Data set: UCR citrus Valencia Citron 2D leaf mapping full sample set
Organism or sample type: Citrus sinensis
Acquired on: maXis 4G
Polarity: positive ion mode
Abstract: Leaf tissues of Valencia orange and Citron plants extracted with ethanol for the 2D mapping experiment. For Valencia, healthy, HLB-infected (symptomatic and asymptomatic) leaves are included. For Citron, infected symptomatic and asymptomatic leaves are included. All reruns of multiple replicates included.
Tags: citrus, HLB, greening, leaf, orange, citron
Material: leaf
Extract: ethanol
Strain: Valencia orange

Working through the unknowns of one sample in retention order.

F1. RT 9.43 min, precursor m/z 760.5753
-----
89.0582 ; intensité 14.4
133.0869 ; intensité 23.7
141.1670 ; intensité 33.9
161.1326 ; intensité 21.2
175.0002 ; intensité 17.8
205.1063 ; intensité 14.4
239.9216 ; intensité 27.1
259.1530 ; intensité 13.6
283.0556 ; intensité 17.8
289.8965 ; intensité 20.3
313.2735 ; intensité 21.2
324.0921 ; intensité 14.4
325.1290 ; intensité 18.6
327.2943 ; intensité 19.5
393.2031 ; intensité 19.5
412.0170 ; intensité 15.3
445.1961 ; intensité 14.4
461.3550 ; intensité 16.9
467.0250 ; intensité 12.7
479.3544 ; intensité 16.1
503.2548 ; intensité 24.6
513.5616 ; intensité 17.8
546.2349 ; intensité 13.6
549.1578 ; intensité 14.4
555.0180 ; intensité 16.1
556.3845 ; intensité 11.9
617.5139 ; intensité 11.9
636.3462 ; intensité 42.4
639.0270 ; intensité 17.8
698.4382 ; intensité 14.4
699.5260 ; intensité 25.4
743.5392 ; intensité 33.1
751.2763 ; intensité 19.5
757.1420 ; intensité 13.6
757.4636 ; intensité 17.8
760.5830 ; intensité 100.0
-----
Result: Small ions: 161.1326 C12H17+, 89.0582 C4H9O2+.

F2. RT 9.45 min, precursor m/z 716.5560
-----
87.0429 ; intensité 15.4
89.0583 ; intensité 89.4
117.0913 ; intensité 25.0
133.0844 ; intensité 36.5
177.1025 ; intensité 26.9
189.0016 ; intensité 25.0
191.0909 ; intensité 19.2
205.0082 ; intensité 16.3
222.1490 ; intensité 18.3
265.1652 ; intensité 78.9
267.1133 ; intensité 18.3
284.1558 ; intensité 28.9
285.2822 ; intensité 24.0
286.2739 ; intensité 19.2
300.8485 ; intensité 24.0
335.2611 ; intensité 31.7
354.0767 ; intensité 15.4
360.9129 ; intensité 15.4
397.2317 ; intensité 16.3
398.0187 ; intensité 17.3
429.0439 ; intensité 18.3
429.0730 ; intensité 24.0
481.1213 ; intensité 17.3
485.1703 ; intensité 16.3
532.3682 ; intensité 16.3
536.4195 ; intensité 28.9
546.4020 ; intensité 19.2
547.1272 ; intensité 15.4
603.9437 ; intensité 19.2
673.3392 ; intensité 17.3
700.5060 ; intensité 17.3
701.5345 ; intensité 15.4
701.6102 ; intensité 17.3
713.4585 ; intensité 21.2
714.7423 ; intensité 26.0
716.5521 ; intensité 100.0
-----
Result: Small ions: 89.0583 C4H9O2+, 87.0429 C4H7O2+.

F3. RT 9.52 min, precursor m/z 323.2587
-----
79.0565 ; intensité 10.8
93.0690 ; intensité 25.4 (C7H9+)
95.0834 ; intensité 15.0
99.0815 ; intensité 42.9 (C6H11O+)
107.0839 ; intensité 28.3 (C8H11+)
118.9986 ; intensité 9.6
121.1008 ; intensité 40.8 (C9H13+)
122.1012 ; intensité 8.3
125.1011 ; intensité 11.2
132.1093 ; intensité 8.3
135.1150 ; intensité 17.1
136.1200 ; intensité 13.3
141.0956 ; intensité 13.7
145.1027 ; intensité 10.0
147.8139 ; intensité 13.7
149.1365 ; intensité 12.1
151.1140 ; intensité 15.4
157.0965 ; intensité 9.6
161.1291 ; intensité 20.4
163.0208 ; intensité 8.3
163.1235 ; intensité 13.3
176.0083 ; intensité 10.0
177.0562 ; intensité 11.2
179.1428 ; intensité 100.0 (C12H19O+)
180.1473 ; intensité 19.2
195.1366 ; intensité 8.8 (C12H19O2+)
221.1618 ; intensité 10.4
231.1579 ; intensité 8.3
235.1761 ; intensité 10.0
241.1964 ; intensité 14.6 (C18H25+ loss of C2H10O3)
256.8948 ; intensité 14.2
259.2151 ; intensité 9.2
277.2146 ; intensité 48.3 (C18H29O2+ loss of C2H6O)
278.2154 ; intensité 25.0
285.1906 ; intensité 8.8
323.2541 ; intensité 17.9 (C20H35O3+ precursor)
-----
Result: C20H35O3+; most likely C20H34O3 as [M+H]+. No structure assigned. Estimated probability 0.82.

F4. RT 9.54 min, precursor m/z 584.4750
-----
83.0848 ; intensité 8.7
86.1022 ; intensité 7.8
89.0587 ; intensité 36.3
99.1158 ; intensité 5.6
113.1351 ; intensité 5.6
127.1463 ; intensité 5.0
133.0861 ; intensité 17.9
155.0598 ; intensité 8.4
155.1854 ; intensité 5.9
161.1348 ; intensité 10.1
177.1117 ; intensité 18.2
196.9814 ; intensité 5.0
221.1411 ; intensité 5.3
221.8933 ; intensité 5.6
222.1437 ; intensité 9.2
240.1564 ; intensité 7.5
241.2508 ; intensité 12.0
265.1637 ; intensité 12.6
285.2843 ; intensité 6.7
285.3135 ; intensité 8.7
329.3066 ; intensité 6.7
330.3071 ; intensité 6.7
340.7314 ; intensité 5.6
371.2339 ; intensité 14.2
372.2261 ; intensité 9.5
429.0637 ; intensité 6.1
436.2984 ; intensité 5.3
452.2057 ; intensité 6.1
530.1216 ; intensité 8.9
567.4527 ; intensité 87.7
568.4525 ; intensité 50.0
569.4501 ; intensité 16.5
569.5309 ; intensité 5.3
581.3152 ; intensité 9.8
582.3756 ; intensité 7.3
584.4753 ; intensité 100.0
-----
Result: Best ion formula, uncertain: C30H66NO9+. This scan alone may not settle the call.

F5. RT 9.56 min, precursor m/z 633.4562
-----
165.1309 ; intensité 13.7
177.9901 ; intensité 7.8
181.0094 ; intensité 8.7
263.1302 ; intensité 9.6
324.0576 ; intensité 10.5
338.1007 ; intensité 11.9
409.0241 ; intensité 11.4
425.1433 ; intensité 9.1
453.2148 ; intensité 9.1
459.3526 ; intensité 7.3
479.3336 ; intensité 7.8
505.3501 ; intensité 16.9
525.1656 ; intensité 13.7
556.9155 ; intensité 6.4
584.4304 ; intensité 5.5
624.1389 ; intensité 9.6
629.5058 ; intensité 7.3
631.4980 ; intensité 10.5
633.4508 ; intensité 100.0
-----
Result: Best ion formula, uncertain: C32H66NaO10+. Another ion of the same compound would help confirm this.

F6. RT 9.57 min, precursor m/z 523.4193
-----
87.0426 ; intensité 11.6 (C4H7O2+)
89.0585 ; intensité 68.3
90.0619 ; intensité 7.1
113.1353 ; intensité 6.0
133.0856 ; intensité 100.0
155.1838 ; intensité 9.3
177.1142 ; intensité 41.0
195.1276 ; intensité 11.6
196.1137 ; intensité 7.5
197.2041 ; intensité 6.7
197.2279 ; intensité 21.3
205.8612 ; intensité 8.2
205.8988 ; intensité 6.7
221.1375 ; intensité 5.2
242.2560 ; intensité 8.2
265.1525 ; intensité 7.1
270.1291 ; intensité 8.6
283.1748 ; intensité 5.6 (C12H27O7+)
285.2797 ; intensité 8.6 (C18H37O2+)
286.2919 ; intensité 11.6
317.2235 ; intensité 6.3
327.1985 ; intensité 21.6 (C14H31O8+)
328.0672 ; intensité 5.6
329.2953 ; intensité 12.3
330.2477 ; intensité 6.0
354.2912 ; intensité 6.3
391.3210 ; intensité 6.0 (C25H43O3+)
391.3661 ; intensité 10.4
435.3710 ; intensité 22.0
439.2456 ; intensité 6.3
450.0436 ; intensité 8.2
459.0550 ; intensité 4.8
466.0204 ; intensité 6.0
517.6098 ; intensité 4.5
523.4240 ; intensité 25.4 (C28H59O8+ precursor)
-----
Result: C28H59O8+; most likely C28H58O8 as [M+H]+. No structure assigned. Likely class: Organooxygen compounds. Estimated probability 0.88.
Structure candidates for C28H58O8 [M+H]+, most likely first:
- 0.38 CCCCCCCCCCCCCCOCCOCCOCCOCCOCCOCCOCCO
- 0.03 CC(C)(C)OCCCCCCCCCCCCOCCOCCOCCOCCOCCOCCO
- 0.59 something else

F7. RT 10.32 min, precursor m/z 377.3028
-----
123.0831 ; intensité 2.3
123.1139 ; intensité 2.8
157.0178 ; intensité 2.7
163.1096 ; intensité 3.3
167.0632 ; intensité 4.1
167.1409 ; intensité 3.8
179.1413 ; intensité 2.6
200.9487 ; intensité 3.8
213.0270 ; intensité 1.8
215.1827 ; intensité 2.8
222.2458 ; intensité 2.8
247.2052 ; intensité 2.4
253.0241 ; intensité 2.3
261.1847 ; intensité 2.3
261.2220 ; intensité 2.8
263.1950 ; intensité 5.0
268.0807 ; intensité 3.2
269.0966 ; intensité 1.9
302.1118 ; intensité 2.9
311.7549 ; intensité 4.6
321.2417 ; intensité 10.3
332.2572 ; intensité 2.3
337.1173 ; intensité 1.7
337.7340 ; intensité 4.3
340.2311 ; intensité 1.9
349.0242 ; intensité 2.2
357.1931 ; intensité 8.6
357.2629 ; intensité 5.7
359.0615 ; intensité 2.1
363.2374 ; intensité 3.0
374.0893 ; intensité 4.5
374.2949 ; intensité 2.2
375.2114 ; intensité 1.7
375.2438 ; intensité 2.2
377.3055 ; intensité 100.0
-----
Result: Best ion formula, uncertain: C24H41O3+. This scan alone may not settle the call.

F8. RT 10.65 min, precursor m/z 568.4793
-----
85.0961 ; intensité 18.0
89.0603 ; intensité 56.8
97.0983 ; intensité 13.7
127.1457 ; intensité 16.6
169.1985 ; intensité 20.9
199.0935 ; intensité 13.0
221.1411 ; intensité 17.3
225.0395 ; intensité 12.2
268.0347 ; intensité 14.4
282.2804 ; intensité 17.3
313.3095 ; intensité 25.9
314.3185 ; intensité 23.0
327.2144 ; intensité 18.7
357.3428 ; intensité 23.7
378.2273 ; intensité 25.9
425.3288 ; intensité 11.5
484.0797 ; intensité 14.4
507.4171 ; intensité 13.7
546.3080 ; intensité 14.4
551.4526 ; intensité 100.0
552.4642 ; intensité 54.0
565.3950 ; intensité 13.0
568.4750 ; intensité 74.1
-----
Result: Losses from the precursor: NH3 to 551.4526. Small ions: 89.0603 C4H9O2+.

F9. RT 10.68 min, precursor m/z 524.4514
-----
89.0589 ; intensité 15.3
116.0575 ; intensité 17.0
133.0854 ; intensité 17.0
174.0594 ; intensité 11.9
177.1120 ; intensité 23.3
212.1366 ; intensité 10.2
221.1381 ; intensité 11.4
283.1711 ; intensité 9.7
294.2353 ; intensité 11.9
351.0305 ; intensité 8.0
387.2524 ; intensité 6.2
396.2412 ; intensité 14.2
408.1593 ; intensité 8.0
457.3271 ; intensité 11.9
477.7914 ; intensité 8.5
484.3473 ; intensité 10.2
505.5279 ; intensité 10.2
505.9523 ; intensité 6.2
507.4255 ; intensité 100.0 (C28H59O7+ loss of NH3)
508.4276 ; intensité 44.3
509.0432 ; intensité 6.8
522.3750 ; intensité 11.4
524.4549 ; intensité 6.8 (C28H62NO7+ precursor)
-----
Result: [M+NH4]+ of C28H58O7; a weak lead is CCCCCCCCCCCCCCCCOCCOCCOCCOCCOCCOCCO or something close to it. Estimated probability 0.53.
Structure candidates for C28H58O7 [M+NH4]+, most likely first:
- 0.53 CCCCCCCCCCCCCCCCOCCOCCOCCOCCOCCOCCO
- 0.47 something else

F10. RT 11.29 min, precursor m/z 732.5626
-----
108.0784 ; intensité 10.2
119.0872 ; intensité 12.0
137.1305 ; intensité 10.2
155.1501 ; intensité 12.0
246.0144 ; intensité 12.0
259.9386 ; intensité 7.6
262.2540 ; intensité 47.1 (C18H32N+)
262.2886 ; intensité 11.1
263.2411 ; intensité 20.0
280.2598 ; intensité 36.5
281.2847 ; intensité 11.6 (C19H37O+)
298.2719 ; intensité 16.9 (C18H36NO2+)
325.1662 ; intensité 13.8
327.1746 ; intensité 11.1 (C24H23O+)
360.9763 ; intensité 9.8
383.1402 ; intensité 9.3
421.2855 ; intensité 9.8
427.3016 ; intensité 7.6 (C24H43O6+)
440.2191 ; intensité 8.0
467.7126 ; intensité 9.3
507.3998 ; intensité 12.9
534.4880 ; intensité 15.1 (C34H64NO3+)
548.4313 ; intensité 11.1
552.4993 ; intensité 53.3 (C34H66NO4+)
570.5159 ; intensité 100.0
571.5080 ; intensité 27.6 (C38H67O3+)
592.3368 ; intensité 14.7
615.3734 ; intensité 7.6
627.6486 ; intensité 8.4
635.1435 ; intensité 7.6
647.4175 ; intensité 7.6
664.3180 ; intensité 9.3
687.4321 ; intensité 14.7
688.4579 ; intensité 18.2
689.4671 ; intensité 8.0
714.5562 ; intensité 8.0
-----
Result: Likely the lipid HexCer 34:1;O4 (C40H77NO10, [M+H]+). Estimated probability 0.75.

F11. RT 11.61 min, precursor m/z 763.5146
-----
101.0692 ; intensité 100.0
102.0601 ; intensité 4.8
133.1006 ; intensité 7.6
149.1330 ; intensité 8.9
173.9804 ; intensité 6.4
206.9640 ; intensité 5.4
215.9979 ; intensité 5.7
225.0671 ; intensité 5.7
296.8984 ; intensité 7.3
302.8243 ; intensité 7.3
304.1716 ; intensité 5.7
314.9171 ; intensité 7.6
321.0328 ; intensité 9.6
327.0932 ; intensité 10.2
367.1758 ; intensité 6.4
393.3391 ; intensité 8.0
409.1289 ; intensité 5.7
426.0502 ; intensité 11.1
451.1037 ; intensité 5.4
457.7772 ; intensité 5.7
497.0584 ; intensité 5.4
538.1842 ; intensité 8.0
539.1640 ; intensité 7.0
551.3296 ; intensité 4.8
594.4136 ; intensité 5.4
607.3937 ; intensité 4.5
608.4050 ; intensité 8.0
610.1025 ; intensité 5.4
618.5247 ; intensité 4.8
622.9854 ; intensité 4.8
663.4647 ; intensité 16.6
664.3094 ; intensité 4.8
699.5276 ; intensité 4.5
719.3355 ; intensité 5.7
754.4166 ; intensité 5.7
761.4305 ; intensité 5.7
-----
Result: Small ions: 149.1330 C11H17+, 133.1006 C10H13+.

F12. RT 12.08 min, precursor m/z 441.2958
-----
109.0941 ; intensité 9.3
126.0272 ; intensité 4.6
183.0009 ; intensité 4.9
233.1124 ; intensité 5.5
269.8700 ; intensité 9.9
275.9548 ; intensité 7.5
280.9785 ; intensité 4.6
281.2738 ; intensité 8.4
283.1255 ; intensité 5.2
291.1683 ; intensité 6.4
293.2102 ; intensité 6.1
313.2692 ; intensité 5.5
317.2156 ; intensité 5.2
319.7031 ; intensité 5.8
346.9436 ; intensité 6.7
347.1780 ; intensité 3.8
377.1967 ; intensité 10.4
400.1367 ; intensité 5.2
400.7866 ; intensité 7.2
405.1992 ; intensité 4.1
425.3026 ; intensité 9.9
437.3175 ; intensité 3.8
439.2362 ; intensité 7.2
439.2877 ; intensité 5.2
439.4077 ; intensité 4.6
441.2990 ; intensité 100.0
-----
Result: Best ion formula, uncertain: C26H42NaO4+. Another ion of the same compound would help confirm this.

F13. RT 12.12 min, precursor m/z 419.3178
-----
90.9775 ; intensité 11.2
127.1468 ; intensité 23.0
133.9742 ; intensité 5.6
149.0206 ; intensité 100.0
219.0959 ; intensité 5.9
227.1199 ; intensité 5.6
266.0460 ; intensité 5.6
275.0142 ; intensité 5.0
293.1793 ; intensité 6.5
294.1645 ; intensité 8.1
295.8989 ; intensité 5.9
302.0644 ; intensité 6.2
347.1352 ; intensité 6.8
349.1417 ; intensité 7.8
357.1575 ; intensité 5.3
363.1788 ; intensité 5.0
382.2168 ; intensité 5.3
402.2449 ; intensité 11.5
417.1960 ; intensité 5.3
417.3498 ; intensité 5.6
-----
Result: Best ion formula, uncertain: C26H43O4+. This scan alone may not settle the call. Some main peaks are unassigned, so the spectrum may be mixed.

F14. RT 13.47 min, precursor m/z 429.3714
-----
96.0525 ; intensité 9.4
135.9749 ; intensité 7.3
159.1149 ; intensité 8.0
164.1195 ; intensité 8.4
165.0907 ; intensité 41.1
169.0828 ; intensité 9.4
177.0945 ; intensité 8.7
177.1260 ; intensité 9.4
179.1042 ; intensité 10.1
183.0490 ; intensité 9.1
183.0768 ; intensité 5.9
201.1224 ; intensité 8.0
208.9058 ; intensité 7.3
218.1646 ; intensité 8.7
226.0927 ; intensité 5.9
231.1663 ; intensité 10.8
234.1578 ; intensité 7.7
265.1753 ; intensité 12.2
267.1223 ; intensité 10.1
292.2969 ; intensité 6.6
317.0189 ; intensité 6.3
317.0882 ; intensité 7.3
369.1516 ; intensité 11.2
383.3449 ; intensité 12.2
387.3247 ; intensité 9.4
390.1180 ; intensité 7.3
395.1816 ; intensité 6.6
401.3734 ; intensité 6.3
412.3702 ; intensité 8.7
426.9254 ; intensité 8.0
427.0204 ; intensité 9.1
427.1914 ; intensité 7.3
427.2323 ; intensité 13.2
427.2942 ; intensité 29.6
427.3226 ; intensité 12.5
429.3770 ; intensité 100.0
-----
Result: Losses from the precursor: CO to 401.3734, C3H6 to 387.3247.
